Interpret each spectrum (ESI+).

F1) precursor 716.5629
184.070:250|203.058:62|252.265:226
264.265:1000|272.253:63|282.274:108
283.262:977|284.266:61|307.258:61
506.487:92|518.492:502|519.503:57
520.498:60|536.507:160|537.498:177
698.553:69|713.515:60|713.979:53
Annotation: Composition C40H78NO9+; not identified further. It comes off at 10.5 min.

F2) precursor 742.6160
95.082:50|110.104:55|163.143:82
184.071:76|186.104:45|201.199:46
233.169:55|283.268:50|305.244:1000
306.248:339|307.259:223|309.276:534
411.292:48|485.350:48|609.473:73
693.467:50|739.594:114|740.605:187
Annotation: Best ion formula, uncertain: C41H85NNaO8+. This ion alone may not settle the call. Confidence 0.72. It comes off at 11.6 min.

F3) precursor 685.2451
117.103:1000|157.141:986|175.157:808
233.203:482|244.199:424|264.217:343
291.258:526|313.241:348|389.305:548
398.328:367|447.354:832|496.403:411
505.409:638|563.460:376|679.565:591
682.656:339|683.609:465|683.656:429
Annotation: No annotation. It comes off at 12.3 min.

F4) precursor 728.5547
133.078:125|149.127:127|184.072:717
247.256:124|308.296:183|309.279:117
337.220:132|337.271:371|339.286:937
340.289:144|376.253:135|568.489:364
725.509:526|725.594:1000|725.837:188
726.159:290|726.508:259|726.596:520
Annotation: Best ion formula, uncertain: C41H79NO7P+. It comes off at 10.0 min.

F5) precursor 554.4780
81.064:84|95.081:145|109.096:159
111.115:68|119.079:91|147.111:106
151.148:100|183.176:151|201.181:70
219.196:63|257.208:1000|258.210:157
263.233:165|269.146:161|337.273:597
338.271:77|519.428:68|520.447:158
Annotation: Best ion formula, uncertain: C33H64NO5+. Much of the strong signal is not assigned to this ion. It comes off at 11.4 min.

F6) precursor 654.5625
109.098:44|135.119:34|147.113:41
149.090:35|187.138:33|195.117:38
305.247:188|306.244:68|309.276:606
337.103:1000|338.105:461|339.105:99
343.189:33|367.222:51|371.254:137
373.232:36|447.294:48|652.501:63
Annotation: Composition C37H77NNaO6+; not identified further. This ion alone may not settle the call. It comes off at 11.9 min.

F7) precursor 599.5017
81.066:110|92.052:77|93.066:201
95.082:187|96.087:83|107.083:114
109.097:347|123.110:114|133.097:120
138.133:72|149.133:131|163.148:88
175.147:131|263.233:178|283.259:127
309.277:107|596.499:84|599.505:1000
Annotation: Best ion formula, uncertain: C39H67O4+. Much of the strong signal is not assigned to this ion. It comes off at 12.5 min.

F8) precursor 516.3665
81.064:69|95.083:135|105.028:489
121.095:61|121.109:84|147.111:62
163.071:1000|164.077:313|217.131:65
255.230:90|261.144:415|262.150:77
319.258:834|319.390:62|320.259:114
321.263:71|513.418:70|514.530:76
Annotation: No confident match or formula. It comes off at 9.9 min.

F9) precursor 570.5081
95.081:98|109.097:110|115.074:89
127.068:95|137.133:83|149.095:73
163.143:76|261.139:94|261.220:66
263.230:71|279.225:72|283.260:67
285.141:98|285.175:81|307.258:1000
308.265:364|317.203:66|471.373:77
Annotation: Fragments with one fitting formula: 137.133 C10H17+. It comes off at 11.5 min.

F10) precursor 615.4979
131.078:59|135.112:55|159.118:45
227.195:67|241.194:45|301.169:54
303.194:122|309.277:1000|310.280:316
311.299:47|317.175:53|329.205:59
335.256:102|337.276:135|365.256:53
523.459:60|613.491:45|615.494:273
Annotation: Ion C39H67O5+, likely [M+H]+ of C39H66O5; structure open. Class: Glycerolipids. Confidence 0.76. It comes off at 11.7 min.

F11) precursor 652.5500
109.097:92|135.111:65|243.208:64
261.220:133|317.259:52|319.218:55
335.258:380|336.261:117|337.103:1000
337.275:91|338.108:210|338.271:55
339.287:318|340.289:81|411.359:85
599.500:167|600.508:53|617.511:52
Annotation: Best ion formula, uncertain: C39H74NO6+. This ion alone may not settle the call. It comes off at 10.8 min.

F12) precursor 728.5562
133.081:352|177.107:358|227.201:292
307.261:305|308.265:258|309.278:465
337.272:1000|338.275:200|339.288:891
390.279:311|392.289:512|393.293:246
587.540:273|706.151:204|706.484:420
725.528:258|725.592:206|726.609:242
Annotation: Losses from the precursor: C2H8NO4P to 587.540. Composition C41H79NO7P+; not identified further. It comes off at 13.2 min.

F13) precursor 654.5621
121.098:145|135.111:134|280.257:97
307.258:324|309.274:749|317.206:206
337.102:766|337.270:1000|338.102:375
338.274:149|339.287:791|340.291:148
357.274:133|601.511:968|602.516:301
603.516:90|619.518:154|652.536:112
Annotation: Best ion formula, uncertain: C39H76NO6+. It comes off at 11.2 min.

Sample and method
Organism or sample type: Homo sapiens
Instrument: maXis
Study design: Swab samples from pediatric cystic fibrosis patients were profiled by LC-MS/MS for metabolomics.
Clinical group: pediatric cystic fibrosis
Method: maXis LC-MS/MS
Data set: Pediatric CF samples
MassIVE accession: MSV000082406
